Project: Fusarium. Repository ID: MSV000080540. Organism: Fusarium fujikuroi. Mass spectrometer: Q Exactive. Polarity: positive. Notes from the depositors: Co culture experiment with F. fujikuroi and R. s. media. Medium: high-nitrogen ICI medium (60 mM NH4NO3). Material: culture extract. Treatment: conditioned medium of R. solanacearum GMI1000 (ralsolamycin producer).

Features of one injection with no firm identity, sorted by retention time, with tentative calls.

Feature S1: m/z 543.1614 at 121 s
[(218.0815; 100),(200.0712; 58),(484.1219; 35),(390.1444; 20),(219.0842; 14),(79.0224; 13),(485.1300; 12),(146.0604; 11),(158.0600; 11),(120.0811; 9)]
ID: Small ions: 120.0811 C8H10N+. Formula: undetermined. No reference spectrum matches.

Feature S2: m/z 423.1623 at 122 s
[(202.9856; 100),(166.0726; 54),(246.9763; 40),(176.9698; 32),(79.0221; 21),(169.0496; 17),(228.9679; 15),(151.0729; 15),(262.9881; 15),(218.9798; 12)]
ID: Formula: undetermined. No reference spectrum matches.

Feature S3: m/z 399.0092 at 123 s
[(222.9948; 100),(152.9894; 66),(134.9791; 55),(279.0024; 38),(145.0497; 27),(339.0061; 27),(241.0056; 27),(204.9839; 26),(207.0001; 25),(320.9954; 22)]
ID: Formula: undetermined. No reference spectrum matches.

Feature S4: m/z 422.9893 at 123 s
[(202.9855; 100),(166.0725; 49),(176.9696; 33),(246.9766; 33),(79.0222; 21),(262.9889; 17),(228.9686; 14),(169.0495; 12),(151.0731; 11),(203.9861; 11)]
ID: Formula: undetermined. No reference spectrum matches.

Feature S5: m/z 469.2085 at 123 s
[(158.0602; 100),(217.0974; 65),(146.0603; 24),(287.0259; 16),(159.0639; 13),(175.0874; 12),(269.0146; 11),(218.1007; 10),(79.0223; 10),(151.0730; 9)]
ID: Best ion formula, uncertain: C24H29N4O6+. This ion alone may not settle the call. Confidence 0.89.
Annotated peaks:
217.0974 C12H13N2O2+
175.0874 C10H11N2O+
158.0602 C10H8NO+
146.0603 C9H8NO+

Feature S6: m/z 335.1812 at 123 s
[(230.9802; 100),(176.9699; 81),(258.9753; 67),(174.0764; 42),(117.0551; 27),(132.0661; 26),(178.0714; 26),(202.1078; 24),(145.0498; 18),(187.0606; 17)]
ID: Small ions: 132.0661 C5H10NO3+, 117.0551 C5H9O3+. Formula: undetermined. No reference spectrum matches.

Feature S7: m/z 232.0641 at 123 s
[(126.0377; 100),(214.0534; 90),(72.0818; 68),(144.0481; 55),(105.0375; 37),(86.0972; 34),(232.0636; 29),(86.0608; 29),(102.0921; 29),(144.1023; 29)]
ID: Neutral losses: H2O to 214.0534. Small ions: 144.1023 C7H14NO2+, 102.0921 C5H12NO+, 86.0972 C5H12N+, 86.0608 C4H8NO+. Formula: undetermined. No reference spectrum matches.

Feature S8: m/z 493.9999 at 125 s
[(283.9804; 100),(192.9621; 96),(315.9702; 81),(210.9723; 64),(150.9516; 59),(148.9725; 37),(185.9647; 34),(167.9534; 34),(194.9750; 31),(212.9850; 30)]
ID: Reads as inorganic or metal-containing ion. Confidence 0.80.

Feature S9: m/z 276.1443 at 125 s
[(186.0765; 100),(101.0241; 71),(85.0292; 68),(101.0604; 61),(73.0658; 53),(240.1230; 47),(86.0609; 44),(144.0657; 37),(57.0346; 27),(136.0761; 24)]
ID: Best ion formula, uncertain: C12H22NO6+. This spectrum alone may not be enough to confirm it. Confidence 0.62.
Annotated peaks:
240.1230 C12H18NO4+
186.0765 C8H12NO4+
144.0657 C6H10NO3+
136.0761 C8H10NO+
101.0604 C5H9O2+
101.0241 C4H5O3+
86.0609 C4H8NO+
85.0292 C4H5O2+
73.0658 C4H9O+
57.0346 C3H5O+

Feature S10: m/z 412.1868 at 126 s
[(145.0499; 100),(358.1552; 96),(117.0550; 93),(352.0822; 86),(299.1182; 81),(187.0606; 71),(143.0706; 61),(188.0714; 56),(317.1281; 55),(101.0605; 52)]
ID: Small ions: 117.0550 C5H9O3+, 101.0605 C5H9O2+. Ranked ion formulas (unconfirmed): C22H26N3O5+ (77% of fragment height). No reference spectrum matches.

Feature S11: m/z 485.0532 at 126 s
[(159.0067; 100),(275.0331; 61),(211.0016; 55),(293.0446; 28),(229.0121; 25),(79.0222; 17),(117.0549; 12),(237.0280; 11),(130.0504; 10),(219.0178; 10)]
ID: Small ions: 130.0504 C5H8NO3+, 117.0549 C5H9O3+. Formula: undetermined. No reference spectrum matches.

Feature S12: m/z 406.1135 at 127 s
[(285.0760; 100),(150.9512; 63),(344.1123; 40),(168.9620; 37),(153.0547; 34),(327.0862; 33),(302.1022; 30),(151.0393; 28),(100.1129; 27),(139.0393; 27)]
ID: Small ions: 139.0393 C7H7O3+, 100.1129 C6H14N+. Formula: undetermined. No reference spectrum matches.

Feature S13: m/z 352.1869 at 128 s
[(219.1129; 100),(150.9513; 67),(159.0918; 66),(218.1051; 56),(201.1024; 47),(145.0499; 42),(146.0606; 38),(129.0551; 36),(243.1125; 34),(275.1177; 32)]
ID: Small ions: 159.0918 C10H11N2+, 129.0551 C6H9O3+. Formula: undetermined. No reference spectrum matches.

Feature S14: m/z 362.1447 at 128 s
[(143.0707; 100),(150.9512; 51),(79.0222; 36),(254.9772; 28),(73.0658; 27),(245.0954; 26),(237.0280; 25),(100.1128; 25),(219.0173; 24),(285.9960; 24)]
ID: Small ions: 100.1128 C6H14N+. Formula: undetermined. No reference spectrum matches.

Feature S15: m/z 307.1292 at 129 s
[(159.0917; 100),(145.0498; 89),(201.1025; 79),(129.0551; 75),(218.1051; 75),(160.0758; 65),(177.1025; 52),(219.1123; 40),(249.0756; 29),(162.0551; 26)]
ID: Small ions: 159.0917 C10H11N2+, 129.0551 C6H9O3+. Ranked ion formulas (unconfirmed): C15H19N2O5+ (80% of fragment height). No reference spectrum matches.

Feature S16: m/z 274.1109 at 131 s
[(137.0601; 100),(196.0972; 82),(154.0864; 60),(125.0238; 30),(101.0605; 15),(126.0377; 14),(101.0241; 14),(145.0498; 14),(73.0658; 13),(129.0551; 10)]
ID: Ranked ion formulas (unconfirmed): C12H20NO4S+ (78% of fragment height). If right, neutral C12H19NO4S, [M+H]+. If C12H20NO4S+: assigned ions: 196.0972 C10H14NO3+, 154.0864 C8H12NO2+, 145.0498 C6H9O4+, 137.0601 C8H9O2+, 129.0551 C6H9O3+, 126.0377 C6H8NS+, 125.0238 C6H5O3+, 101.0605 C5H9O2+, 101.0241 C4H5O3+, 73.0658 C4H9O+. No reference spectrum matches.

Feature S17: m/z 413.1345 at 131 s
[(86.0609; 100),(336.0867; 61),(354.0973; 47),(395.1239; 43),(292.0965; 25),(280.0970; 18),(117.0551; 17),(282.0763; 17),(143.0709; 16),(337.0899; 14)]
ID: Ranked ion formulas (unconfirmed): C21H21N2O7+ (85% of fragment height). If right, neutral C21H20N2O7, [M+H]+. If C21H21N2O7+: fragment formulas: 395.1239 C21H19N2O6+, 354.0973 C19H16NO6+, 336.0867 C19H14NO5+, 292.0965 C18H14NO3+, 282.0763 C16H12NO4+, 280.0970 C17H14NO3+, 117.0551 C5H9O3+, 86.0609 C4H8NO+. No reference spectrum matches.

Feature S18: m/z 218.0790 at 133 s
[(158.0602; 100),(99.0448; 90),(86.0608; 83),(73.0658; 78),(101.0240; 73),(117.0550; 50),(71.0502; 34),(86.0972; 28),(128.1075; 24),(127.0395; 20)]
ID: Small ions: 127.0395 C6H7O3+, 117.0550 C5H9O3+, 101.0240 C4H5O3+, 99.0448 C5H7O2+, 86.0608 C4H8NO+. Formula: undetermined. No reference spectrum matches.

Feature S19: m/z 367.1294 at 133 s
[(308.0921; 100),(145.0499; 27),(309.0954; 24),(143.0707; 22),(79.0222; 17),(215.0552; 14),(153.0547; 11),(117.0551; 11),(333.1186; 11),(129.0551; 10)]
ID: Small ions: 129.0551 C6H9O3+, 117.0551 C5H9O3+. Ranked ion formulas (unconfirmed): C20H19N2O5+ (63% of fragment height). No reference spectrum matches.

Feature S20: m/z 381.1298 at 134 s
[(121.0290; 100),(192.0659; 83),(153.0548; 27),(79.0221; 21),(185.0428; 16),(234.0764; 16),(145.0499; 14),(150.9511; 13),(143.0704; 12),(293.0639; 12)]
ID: Best ion formula, uncertain: C20H22NaO6+. Confidence 0.58.
Annotated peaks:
185.0428 C6H10NaO5+
153.0548 C8H9O3+
145.0499 C6H9O4+
121.0290 C7H5O2+

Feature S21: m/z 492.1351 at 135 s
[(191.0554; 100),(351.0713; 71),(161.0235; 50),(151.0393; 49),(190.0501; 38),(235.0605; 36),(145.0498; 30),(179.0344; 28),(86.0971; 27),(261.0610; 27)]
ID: Small ions: 86.0971 C5H12N+. Formula: undetermined. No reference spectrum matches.

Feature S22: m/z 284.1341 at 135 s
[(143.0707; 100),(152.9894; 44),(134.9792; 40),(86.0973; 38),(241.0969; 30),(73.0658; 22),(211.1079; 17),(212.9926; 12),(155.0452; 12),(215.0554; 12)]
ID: Small ions: 155.0452 C6H7N2O3+, 86.0973 C5H12N+. Formula: undetermined. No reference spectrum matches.

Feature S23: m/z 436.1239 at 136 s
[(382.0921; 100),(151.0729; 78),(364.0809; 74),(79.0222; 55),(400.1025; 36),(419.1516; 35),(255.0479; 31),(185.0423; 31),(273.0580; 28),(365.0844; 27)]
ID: Formula: undetermined. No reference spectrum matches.

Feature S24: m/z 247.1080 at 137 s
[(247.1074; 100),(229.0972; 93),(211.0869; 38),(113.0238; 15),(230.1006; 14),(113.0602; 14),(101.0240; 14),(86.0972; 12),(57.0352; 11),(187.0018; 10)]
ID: Ion C13H15N2O3+, likely [M+H]+ of C13H14N2O3; structure open. A better scan would help confirm this. Confidence 0.76.
Annotated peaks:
247.1074 C13H15N2O3+ precursor
229.0972 C13H13N2O2+
211.0869 C13H11N2O+
113.0602 C6H9O2+
113.0238 C5H5O3+
101.0240 C4H5O3+

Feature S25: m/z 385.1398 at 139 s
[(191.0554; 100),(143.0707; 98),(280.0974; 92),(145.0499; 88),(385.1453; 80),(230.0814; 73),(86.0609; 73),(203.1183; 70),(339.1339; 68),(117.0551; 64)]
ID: Ranked ion formulas (unconfirmed): C20H21N2O6+ (79% of fragment height). If right, neutral C20H20N2O6, [M+H]+. If C20H21N2O6+: peaks explained: 339.1339 C19H19N2O4+, 280.0974 C17H14NO3+, 230.0814 C13H12NO3+, 203.1183 C12H15N2O+, 191.0554 C7H11O6+, 145.0499 C6H9O4+, 117.0551 C5H9O3+, 86.0609 C4H8NO+. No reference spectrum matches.

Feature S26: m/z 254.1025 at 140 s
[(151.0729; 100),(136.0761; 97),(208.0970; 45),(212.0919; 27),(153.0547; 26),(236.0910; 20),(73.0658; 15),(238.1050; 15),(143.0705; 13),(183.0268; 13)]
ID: Ion formula C12H16NO5+; adduct and structure open. Confidence 0.96.
Annotated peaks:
212.0919 C10H14NO4+
208.0970 C11H14NO3+
153.0547 C8H9O3+
136.0761 C8H10NO+
73.0658 C4H9O+

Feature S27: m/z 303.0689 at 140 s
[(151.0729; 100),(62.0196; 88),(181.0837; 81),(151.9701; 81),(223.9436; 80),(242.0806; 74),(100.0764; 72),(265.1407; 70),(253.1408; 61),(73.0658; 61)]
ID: Small ions: 100.0764 C5H10NO+. Formula: undetermined. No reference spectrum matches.

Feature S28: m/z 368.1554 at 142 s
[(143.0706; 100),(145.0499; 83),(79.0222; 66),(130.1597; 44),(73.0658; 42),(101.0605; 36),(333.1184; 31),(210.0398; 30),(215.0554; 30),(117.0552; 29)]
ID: Best ion formula, uncertain: C14H26NO10+. A better scan would help confirm this. Confidence 0.69.
Annotated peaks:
333.1184 C14H21O9+
145.0499 C6H9O4+
117.0552 C5H9O3+
101.0605 C5H9O2+
73.0658 C4H9O+

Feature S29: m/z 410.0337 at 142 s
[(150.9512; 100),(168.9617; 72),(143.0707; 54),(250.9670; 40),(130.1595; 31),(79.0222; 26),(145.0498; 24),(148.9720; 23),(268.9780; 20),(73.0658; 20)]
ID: Small ions: 130.1595 C8H20N+. Formula: undetermined. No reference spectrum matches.

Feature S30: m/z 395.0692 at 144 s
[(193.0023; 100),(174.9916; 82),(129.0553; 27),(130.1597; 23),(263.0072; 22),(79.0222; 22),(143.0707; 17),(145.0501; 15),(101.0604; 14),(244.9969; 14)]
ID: Small ions: 145.0501 C6H9O4+, 130.1597 C8H20N+, 129.0553 C6H9O3+, 101.0604 C5H9O2+. Formula: undetermined. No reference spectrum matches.

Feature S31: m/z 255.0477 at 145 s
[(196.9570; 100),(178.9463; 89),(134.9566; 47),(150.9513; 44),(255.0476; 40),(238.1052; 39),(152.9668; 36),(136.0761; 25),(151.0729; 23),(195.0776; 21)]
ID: Formula: undetermined. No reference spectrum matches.

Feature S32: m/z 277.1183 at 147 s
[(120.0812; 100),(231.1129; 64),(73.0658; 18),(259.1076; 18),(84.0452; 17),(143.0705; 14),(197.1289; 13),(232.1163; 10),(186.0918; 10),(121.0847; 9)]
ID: [M+H]+ of C14H16N2O4; a weak lead is 3-(5-benzyl-3,6-dioxopiperazin-2-yl)propanoic acid, O=C(O)CCC1NC(=O)C(Cc2ccccc2)NC1=O or something close to it. Likely class: Carboxylic acids and derivatives. Confidence 0.63.
Ranked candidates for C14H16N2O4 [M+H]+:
3-(5-benzyl-3,6-dioxopiperazin-2-yl)propanoic acid, O=C(O)CCC1NC(=O)C(Cc2ccccc2)NC1=O, p=63%
other, p=37%
Annotated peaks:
259.1076 C14H15N2O3+
231.1129 C13H15N2O2+
186.0918 C12H12NO+
120.0812 C8H10N+
84.0452 C4H6NO+
73.0658 C4H9O+

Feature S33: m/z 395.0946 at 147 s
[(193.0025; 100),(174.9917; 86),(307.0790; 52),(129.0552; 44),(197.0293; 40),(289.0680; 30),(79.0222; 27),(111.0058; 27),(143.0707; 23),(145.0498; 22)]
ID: Small ions: 129.0552 C6H9O3+. Formula: undetermined. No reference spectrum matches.

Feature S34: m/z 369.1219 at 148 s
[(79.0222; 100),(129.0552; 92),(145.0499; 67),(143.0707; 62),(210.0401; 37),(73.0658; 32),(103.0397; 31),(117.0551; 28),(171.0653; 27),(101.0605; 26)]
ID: Small ions: 129.0552 C6H9O3+, 117.0551 C5H9O3+, 103.0397 C4H7O3+, 101.0605 C5H9O2+. Ranked ion formulas (unconfirmed): C15H21N4O5S+ (80% of fragment height). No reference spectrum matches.
